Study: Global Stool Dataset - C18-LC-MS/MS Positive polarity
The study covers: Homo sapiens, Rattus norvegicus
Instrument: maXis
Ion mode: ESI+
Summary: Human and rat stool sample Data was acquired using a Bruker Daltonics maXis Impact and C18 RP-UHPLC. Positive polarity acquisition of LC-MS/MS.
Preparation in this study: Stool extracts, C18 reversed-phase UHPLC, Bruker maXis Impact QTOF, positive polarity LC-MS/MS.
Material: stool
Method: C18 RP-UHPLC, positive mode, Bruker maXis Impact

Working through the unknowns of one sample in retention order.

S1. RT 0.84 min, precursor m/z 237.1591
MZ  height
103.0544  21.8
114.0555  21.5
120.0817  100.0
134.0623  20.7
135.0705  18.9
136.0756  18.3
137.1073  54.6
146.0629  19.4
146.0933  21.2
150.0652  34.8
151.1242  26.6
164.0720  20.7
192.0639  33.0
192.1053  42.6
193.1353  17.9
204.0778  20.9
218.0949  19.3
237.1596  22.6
Ion formula probably C13H21N2O2+. A better scan would help confirm this. Some main peaks are unassigned, so the spectrum may be mixed.

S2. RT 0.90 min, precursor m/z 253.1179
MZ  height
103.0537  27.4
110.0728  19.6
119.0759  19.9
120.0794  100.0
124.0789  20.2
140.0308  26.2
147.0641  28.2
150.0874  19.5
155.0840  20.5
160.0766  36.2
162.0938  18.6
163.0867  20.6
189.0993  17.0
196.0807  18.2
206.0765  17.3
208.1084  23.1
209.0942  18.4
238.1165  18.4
Ion formula probably C12H17N2O4+. A better scan would help confirm this.

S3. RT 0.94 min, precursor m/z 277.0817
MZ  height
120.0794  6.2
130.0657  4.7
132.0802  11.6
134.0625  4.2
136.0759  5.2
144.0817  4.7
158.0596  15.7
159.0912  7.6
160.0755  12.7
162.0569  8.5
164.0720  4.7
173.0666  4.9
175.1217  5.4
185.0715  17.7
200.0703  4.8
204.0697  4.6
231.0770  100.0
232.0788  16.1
Ion formula probably C13H13N2O5+. A better scan would help confirm this.
Peaks:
231.0770 = C12H11N2O3+ loss of CH2O2
200.0703 = C12H10NO2+ loss of CH3NO3
185.0715 = C11H9N2O+ loss of C2H4O4
164.0720 = C9H10NO2+
160.0755 = C10H10NO+
159.0912 = C10H11N2+
158.0596 = C10H8NO+
144.0817 = C10H10N+
136.0759 = C8H10NO+
132.0802 = C9H10N+
130.0657 = C9H8N+

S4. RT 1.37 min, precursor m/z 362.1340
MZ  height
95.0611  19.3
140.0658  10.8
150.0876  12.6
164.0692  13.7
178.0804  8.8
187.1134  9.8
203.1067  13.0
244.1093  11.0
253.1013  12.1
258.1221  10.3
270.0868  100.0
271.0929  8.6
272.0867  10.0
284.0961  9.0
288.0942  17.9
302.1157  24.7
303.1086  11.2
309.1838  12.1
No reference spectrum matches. Formula: undetermined. Low-mass fragments fit 95.0611 C5H7N2+.

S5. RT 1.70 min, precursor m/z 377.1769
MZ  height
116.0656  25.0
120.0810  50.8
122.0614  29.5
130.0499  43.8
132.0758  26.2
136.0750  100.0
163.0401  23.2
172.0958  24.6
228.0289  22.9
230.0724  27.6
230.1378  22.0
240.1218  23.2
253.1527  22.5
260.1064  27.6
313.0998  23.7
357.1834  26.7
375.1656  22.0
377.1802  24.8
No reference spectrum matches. Formula: undetermined. Low-mass fragments fit 130.0499 C5H8NO3+, 122.0614 C7H8NO+, 120.0810 C8H10N+. Often a marker: 120.0810 (phenylalanine immonium); isomers are possible.

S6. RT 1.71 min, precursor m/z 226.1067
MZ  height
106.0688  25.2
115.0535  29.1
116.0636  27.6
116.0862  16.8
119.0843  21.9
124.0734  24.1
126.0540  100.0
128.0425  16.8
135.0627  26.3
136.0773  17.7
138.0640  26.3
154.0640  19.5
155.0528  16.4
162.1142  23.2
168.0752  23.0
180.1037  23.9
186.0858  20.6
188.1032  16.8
Ion formula probably C11H16NO4+. A better scan would help confirm this. Some main peaks are unassigned, so the spectrum may be mixed.

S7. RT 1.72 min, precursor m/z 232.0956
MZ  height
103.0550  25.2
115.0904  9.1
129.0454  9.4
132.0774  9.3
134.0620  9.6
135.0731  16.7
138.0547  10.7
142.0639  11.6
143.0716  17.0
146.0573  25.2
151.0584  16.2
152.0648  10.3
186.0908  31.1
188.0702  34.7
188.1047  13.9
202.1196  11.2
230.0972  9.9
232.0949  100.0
Likely formula C11H15NO3 ([M+Na]+, ion C11H15NNaO3+).

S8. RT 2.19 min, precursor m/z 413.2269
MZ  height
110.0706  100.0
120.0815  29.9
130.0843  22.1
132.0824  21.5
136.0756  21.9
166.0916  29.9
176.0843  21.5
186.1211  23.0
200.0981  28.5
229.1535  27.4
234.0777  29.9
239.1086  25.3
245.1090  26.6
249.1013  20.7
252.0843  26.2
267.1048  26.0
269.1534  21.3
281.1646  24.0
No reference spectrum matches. Formula: undetermined. Low-mass fragments fit 120.0815 C8H10N+. Often a marker: 120.0815 (phenylalanine immonium); isomers are possible.

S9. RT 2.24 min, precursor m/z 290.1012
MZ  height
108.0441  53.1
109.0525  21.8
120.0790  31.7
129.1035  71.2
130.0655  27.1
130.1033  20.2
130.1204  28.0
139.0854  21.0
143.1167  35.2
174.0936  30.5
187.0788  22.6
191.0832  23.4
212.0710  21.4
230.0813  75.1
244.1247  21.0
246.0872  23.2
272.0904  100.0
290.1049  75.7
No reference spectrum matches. Formula: undetermined. Precursor loses H2O to 272.0904. Low-mass fragments fit 130.0655 C9H8N+, 129.1035 C6H13N2O+. Often a marker: 130.0655 (indole methylene); isomers are possible.

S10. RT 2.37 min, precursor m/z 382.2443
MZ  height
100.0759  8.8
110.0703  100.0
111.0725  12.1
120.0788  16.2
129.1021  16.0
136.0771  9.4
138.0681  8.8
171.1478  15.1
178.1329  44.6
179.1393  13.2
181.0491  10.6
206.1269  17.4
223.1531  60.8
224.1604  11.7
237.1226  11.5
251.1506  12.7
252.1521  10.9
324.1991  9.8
Ion formula probably C18H32N5O4+. A better scan would help confirm this.
Chance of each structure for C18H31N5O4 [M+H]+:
9% CC(C)CC(NC(=O)C(CC(C)C)NC(=O)C(N)Cc1cnc[nH]1)C(=O)O
8% CCC(C)C(NC(=O)C(NC(=O)C(N)Cc1cnc[nH]1)C(C)CC)C(=O)O
7% CC(C)CC(N)C(=O)NC(Cc1cnc[nH]1)C(=O)NC(CC(C)C)C(=O)O
5% CCC(C)C(NC(=O)C(N)Cc1cnc[nH]1)C(=O)NC(CC(C)C)C(=O)O
4% CCC(C)C(NC(=O)C(Cc1cnc[nH]1)NC(=O)C(N)CC(C)C)C(=O)O
67% something else
Peaks:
251.1506 = C12H19N4O2+
224.1604 = C8H22N3O4+
181.0491 = C9H9O4+
179.1393 = C7H19N2O3+
136.0771 = C8H10NO+
129.1021 = C6H13N2O+
100.0759 = C5H10NO+

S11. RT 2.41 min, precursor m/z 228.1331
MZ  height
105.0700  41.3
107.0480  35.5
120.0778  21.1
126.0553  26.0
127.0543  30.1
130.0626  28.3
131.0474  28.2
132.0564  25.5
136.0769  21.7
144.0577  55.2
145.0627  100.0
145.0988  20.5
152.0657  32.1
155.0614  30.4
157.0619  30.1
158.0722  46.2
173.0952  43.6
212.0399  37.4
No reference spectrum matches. Formula: undetermined.

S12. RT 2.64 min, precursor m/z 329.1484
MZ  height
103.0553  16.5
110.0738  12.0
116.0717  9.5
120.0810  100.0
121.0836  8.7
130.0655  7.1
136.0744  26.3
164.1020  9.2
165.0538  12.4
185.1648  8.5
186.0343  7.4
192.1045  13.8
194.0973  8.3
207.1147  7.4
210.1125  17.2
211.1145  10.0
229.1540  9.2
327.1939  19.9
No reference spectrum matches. Formula: undetermined. Low-mass fragments fit 130.0655 C9H8N+, 120.0810 C8H10N+, 116.0717 C5H10NO2+, 103.0553 C8H7+. Often a marker: 120.0810 (phenylalanine immonium); isomers are possible.

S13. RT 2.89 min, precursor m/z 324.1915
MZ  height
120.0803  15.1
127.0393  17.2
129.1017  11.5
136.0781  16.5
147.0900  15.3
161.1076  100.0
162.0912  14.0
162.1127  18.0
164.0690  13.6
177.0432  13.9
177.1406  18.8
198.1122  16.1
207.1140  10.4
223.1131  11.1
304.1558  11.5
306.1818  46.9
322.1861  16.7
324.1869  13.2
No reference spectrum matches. Tentative formulas, best first: C16H26N3O4+ (score 0.52, explains 65%). The first would be C16H25N3O4 as [M+H]+. Assuming C16H26N3O4+: fragments: 306.1818 C16H24N3O3+, 207.1140 C11H15N2O2+, 198.1122 C10H16NO3+, 162.0912 C10H12NO+, 161.1076 C10H13N2+, 129.1017 C6H13N2O+, 127.0393 C6H7O3+, 120.0803 C8H10N+. Precursor loses H2O to 306.1818.

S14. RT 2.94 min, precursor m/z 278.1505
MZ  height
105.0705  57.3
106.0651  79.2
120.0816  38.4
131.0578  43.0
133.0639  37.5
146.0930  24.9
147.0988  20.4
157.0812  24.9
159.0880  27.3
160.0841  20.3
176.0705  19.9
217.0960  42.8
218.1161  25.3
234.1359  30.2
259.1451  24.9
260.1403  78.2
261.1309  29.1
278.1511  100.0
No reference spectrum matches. Tentative formulas, best first: C14H20N3O3+ (score 0.56, explains 60%). The first would be C14H19N3O3 as [M+H]+. Assuming C14H20N3O3+: peaks explained: 260.1403 C14H18N3O2+, 176.0705 C10H10NO2+, 146.0930 C5H12N3O2+, 120.0816 C8H10N+, 106.0651 C7H8N+, 105.0705 C8H9+. Precursor loses H2O to 260.1403.

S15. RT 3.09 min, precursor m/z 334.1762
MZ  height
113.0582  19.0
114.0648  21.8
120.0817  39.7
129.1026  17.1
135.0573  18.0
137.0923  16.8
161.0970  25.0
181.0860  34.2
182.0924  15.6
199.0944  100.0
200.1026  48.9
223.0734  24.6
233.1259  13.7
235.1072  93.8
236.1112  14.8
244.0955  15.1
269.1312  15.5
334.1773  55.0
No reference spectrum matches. Formula: undetermined. Low-mass fragments fit 120.0817 C8H10N+. Often a marker: 120.0817 (phenylalanine immonium); isomers are possible.
